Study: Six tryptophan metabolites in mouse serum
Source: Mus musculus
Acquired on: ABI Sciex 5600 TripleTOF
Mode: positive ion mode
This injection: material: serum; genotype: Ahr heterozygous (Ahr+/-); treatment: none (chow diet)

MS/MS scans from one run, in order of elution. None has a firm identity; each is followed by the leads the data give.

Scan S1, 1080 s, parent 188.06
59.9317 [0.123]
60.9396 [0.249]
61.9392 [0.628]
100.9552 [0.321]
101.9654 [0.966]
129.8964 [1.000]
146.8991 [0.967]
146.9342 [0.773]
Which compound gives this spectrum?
Likely inorganic or metal-containing ion.

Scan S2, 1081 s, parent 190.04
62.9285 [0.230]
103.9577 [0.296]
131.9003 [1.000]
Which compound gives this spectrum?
Likely inorganic or metal-containing ion. This scan alone may not settle the call.

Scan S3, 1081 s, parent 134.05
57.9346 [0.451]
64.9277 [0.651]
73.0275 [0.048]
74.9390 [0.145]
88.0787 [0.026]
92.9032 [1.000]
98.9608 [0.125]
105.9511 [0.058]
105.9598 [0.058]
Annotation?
Likely inorganic or metal-containing ion.
